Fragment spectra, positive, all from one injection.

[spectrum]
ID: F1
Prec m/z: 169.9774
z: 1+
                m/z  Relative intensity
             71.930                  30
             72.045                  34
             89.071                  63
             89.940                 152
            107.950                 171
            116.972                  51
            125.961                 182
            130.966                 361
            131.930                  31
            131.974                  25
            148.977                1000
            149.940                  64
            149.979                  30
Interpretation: Reads as inorganic or metal-containing ion. Confidence 0.80. Retention time: 0.0 min.

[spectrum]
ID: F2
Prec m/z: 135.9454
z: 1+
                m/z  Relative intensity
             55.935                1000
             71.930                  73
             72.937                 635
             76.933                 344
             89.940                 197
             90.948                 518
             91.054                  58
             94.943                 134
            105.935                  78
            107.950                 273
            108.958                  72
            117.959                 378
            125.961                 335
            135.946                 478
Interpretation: Reads as inorganic or metal-containing ion. Confidence 0.80. Retention time: 0.0 min.

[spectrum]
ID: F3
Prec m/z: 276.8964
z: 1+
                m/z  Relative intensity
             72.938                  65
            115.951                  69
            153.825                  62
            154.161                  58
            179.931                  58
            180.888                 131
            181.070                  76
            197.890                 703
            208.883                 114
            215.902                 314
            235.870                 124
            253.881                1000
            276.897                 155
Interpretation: Reads as inorganic or metal-containing ion. Confidence 0.80. Retention time: 0.1 min.

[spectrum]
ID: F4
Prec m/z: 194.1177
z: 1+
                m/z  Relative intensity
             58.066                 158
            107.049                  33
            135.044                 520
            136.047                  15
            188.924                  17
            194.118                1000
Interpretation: [M]+ of C11H16NO2; best candidate, uncertain: (4-carboxyphenyl)methyl-trimethylazanium, C[N+](C)(C)Cc1ccc(C(=O)O)cc1. Confidence 0.58. Retention time: 0.1 min.
Peak formulas, by exact mass: 58.066 C3H8N+; 107.049 C7H7O+ (C4H9NO lost); 135.044 C8H7O2+ (C3H9N lost); 194.118 C11H16NO2+ (precursor)
Structure candidates for C11H16NO2 [M]+, most likely first: (4-carboxyphenyl)methyl-trimethylazanium, C[N+](C)(C)Cc1ccc(C(=O)O)cc1, p=58%; (3-carboxyphenyl)methyl-trimethylazanium, C[N+](C)(C)Cc1cccc(C(=O)O)c1, p=6%; none of these, p=36%

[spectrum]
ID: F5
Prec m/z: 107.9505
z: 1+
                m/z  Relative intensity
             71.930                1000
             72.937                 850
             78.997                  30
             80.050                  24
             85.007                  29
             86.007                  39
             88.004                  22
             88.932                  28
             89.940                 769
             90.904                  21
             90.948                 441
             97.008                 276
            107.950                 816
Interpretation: Reads as inorganic or metal-containing ion. Confidence 0.80. Retention time: 0.1 min.

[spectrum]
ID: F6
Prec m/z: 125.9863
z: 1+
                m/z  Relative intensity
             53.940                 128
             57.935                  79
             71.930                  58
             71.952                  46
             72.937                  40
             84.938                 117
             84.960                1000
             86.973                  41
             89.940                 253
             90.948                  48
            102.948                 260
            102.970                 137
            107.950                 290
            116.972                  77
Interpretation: Reads as inorganic or metal-containing ion. Confidence 0.80. Retention time: 0.1 min.

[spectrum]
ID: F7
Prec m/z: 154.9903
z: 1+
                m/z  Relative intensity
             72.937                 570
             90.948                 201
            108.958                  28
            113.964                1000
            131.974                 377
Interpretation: Reads as inorganic or metal-containing ion. Confidence 0.80. Retention time: 0.1 min.

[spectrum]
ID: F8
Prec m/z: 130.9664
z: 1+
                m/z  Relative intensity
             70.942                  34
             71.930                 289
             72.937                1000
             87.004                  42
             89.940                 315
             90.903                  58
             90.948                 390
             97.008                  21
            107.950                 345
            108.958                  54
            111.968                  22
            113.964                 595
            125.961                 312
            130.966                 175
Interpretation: Reads as inorganic or metal-containing ion. Confidence 0.80. Retention time: 0.1 min.

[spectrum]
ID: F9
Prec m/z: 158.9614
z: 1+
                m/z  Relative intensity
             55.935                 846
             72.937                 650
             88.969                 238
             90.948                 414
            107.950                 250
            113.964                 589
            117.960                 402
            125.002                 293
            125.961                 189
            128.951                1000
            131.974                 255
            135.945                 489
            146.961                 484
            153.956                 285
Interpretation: Reads as inorganic or metal-containing ion. Confidence 0.80. Retention time: 0.2 min.

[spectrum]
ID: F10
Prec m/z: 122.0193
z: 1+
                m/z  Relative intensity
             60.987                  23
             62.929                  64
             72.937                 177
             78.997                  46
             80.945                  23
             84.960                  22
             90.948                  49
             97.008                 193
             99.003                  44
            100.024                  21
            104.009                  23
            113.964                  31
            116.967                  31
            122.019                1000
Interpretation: Reads as magnesium adduct ion (MgC3H7O2Na+). This scan alone may not settle the call. Confidence 0.71. Retention time: 0.2 min.

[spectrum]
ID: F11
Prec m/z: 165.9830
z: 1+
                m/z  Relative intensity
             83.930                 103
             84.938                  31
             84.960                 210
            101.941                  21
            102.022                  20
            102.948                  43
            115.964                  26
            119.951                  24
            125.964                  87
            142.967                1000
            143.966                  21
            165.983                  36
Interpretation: Reads as inorganic or metal-containing ion. Confidence 0.80. Retention time: 0.2 min.

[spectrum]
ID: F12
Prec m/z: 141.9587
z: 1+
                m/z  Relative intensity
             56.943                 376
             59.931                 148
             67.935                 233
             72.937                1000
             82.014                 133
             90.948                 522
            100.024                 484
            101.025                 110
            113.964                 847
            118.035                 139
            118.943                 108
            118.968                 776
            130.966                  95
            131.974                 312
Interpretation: Reads as inorganic or metal-containing ion. Confidence 0.80. Retention time: 0.2 min.

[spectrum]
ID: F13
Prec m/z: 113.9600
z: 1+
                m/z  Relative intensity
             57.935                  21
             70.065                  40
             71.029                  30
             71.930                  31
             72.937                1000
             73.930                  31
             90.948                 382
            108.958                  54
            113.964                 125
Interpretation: Reads as inorganic or metal-containing ion. Confidence 0.80. Retention time: 0.2 min.

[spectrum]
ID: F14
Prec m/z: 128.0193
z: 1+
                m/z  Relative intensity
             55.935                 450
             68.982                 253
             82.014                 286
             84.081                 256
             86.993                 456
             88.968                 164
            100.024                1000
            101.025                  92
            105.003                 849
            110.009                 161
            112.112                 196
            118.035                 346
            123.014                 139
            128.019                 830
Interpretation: Reads as magnesium adduct ion (MgC3H6NO3+). Confidence 0.73. Retention time: 0.2 min.

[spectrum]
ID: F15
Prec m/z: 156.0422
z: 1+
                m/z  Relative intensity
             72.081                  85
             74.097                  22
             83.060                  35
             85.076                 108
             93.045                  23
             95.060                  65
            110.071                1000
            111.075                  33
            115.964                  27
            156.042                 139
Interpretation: Reads as inorganic or metal-containing ion. This scan alone may not settle the call. Confidence 0.77. Retention time: 0.2 min.

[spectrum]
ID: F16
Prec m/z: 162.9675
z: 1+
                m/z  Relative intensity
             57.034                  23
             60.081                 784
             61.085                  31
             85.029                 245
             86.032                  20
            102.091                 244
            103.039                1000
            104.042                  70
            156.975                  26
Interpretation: Reads as inorganic or metal-containing ion. This scan alone may not settle the call. Confidence 0.78. Retention time: 0.2 min.

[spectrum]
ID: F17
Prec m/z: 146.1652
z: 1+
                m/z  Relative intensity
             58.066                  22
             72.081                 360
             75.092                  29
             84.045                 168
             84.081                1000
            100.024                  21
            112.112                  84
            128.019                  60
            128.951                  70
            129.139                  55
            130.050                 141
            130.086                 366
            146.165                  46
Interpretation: Likely spermidine, NCCCCNCCCN (C7H19N3, [M+H]+). Some main peaks are unassigned, so the spectrum may be mixed. Retention time: 0.2 min.

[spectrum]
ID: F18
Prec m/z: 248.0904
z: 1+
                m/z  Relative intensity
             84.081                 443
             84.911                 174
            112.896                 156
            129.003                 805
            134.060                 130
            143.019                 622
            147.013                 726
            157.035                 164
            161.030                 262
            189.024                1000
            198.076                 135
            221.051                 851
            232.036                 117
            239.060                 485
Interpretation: Low-mass fragments fit 84.081 C5H10N+. Commonly read as 84.081 (lysine or pipecolate immonium), though other structures fit. Retention time: 0.2 min.

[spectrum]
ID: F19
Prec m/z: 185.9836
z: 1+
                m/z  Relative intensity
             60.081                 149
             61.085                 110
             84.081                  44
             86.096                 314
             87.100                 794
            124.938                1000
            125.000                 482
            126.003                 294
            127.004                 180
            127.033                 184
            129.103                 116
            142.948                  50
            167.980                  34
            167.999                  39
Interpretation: No annotation. Retention time: 0.2 min.

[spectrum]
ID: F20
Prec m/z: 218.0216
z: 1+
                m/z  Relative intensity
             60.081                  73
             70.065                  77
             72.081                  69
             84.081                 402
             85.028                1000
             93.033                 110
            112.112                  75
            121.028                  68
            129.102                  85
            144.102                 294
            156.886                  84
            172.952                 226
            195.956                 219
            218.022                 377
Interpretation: Ion formula probably C9H9KNO3+. Another ion of the same compound would help confirm this. Retention time: 0.3 min.

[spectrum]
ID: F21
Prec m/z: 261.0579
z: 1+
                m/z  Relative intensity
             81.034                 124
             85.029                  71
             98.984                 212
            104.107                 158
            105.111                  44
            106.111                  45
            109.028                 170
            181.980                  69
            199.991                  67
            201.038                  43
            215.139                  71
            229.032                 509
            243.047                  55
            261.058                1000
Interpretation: Likely formula C8H14O8 ([M+Na]+, ion C8H14NaO8+). Confidence 0.89. Retention time: 0.3 min.
Peak formulas, by exact mass: 81.034 C5H5O+; 85.029 C4H5O2+; 109.028 C6H5O2+; 229.032 C7H10NaO7+ (CH4O lost); 243.047 C8H12NaO7+ (H2O lost); 261.058 C8H14NaO8+ (precursor)
Structure candidates for C8H14O8 [M+Na]+, most likely first: mucic acid dimethyl ester, COC(=O)C(O)C(O)C(O)C(O)C(=O)OC, p=21%; none of these, p=79%

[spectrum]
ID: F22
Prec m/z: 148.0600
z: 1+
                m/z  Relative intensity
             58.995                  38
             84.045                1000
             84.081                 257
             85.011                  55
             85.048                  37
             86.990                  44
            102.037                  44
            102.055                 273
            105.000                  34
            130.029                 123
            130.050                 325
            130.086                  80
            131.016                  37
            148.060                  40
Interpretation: Likely glutamic acid, NC(CCC(=O)O)C(=O)O (C5H9NO4, [M+H]+). Likely class: Carboxylic acids and derivatives. This scan alone may not settle the call. Confidence 0.86. Retention time: 0.3 min.
Peak formulas, by exact mass: 84.045 C4H6NO+ (CH2O2 + H2O lost); 102.055 C4H8NO2+ (CH2O2 lost); 130.050 C5H8NO3+ (H2O lost); 148.060 C5H10NO4+ (precursor)
Structure candidates for C5H9NO4 [M+H]+, most likely first: glutamic acid, NC(CCC(=O)O)C(=O)O, p=86%; none of these, p=14%

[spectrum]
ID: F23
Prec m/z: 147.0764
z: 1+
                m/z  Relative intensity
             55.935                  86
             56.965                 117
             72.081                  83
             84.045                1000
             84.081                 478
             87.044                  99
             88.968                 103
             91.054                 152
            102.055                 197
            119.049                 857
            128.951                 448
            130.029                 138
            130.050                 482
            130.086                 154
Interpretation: Likely Glutamine, NC(=O)CCC(N)C(=O)O (C5H10N2O3, [M+H]+). Retention time: 0.3 min.

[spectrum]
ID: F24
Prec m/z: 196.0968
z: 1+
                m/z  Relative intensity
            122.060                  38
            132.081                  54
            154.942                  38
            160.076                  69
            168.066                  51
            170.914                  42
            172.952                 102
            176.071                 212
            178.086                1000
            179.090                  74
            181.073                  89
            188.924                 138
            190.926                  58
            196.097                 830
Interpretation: [M+H]+ of C10H13NO3; best candidate, uncertain: N-methyl-4,6,7-trihydroxy-1,2,3,4-tetrahydroisoquinoline, CN1Cc2cc(O)c(O)cc2C(O)C1. Confidence 0.55. Retention time: 0.3 min.
Peak formulas, by exact mass: 132.081 C9H10N+ (CH2O2 + H2O lost); 160.076 C10H10NO+ (2 H2O lost); 168.066 C8H10NO3+ (C2H4 lost); 178.086 C10H12NO2+ (H2O lost); 196.097 C10H14NO3+ (precursor)
Structure candidates for C10H13NO3 [M+H]+, most likely first: N-methyl-4,6,7-trihydroxy-1,2,3,4-tetrahydroisoquinoline, CN1Cc2cc(O)c(O)cc2C(O)C1, p=55%; 2-methyl-3,4-dihydro-1H-isoquinoline-4,7,8-triol, CN1Cc2c(ccc(O)c2O)C(O)C1, p=9%; CN1Cc2cc(O)c(O)cc2CC1O (in silico), p=3%; none of these, p=33%

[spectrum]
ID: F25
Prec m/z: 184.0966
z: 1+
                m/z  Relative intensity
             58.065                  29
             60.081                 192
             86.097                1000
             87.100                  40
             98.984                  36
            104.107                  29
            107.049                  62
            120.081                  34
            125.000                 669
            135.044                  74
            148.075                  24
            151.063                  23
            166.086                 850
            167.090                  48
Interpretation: Likely Epinephrine, CNCC(O)c1ccc(O)c(O)c1 (C9H13NO3, [M+H]+). Likely class: Phenols. Confidence 0.85. Retention time: 0.4 min.
Peak formulas, by exact mass: 60.081 C3H10N+; 86.097 C5H12N+ (C4H2O3 lost); 107.049 C7H7O+ (C2H7NO2 lost); 135.044 C8H7O2+ (CH7NO lost); 166.086 C9H12NO2+ (H2O lost)
Structure candidates for C9H13NO3 [M+H]+, most likely first: Epinephrine, CNCC(O)c1ccc(O)c(O)c1, p=85%; none of these, p=15%

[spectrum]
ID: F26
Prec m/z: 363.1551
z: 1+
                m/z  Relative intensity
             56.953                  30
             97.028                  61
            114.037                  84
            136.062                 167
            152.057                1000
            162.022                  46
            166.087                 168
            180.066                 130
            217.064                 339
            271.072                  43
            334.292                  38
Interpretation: Ion formula probably C18H23N2O6+. Another ion of the same compound would help confirm this. Retention time: 0.4 min.

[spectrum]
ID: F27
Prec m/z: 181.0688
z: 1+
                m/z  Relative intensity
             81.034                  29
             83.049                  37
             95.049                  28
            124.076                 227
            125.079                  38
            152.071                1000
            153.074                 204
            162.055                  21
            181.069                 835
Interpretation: Composition C9H10NO3+; not identified further. What was isolated is the M+1 isotope of that ion. Confidence 0.97. Retention time: 0.4 min.

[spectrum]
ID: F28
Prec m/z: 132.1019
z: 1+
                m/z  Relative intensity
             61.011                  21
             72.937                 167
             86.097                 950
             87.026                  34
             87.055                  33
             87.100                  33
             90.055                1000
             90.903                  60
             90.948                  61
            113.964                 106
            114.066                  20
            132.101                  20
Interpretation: Likely formula C6H13NO2 ([M+H]+, ion C6H14NO2+). Likely class: Carboxylic acids and derivatives. This scan alone may not settle the call. Confidence 0.92. Retention time: 0.4 min.
Peak formulas, by exact mass: 86.097 C5H12N+ (CH2O2 lost); 90.055 C3H8NO2+ (C3H6 lost); 132.101 C6H14NO2+ (precursor)
Structure candidates for C6H13NO2 [M+H]+, most likely first: 2-(propan-2-ylamino)propanoic acid, CC(C)NC(C)C(=O)O, p=23%; Leucine, CC(C)CC(N)C(=O)O, p=7%; none of these, p=70%

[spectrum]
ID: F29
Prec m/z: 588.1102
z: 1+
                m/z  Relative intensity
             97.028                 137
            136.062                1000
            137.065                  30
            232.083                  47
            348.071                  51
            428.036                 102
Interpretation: [M+H]+ of C17H27N5O14P2; probably CCOC1OC(COP(=O)(O)OP(=O)(O)OCC2OC(n3cnc4c(N)ncnc43)C(O)C2O)C(O)C1O or a near isomer. Confidence 0.70. Retention time: 0.4 min.
Peak formulas, by exact mass: 97.028 C5H5O2+; 136.062 C5H6N5+
Structure candidates for C17H27N5O14P2 [M+H]+, most likely first: CCOC1OC(COP(=O)(O)OP(=O)(O)OCC2OC(n3cnc4c(N)ncnc43)C(O)C2O)C(O)C1O, p=70%; none of these, p=30%

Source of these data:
Sample origin: Mus musculus
Acquired on: Q Exactive
This injection: method: C18 reverse phase, positive ESI, Q Exactive; material: adrenal gland; sex: female; extract: methanol-water (1:1)
Data set: ABX 3D Mouse Plates 17-21
Accession: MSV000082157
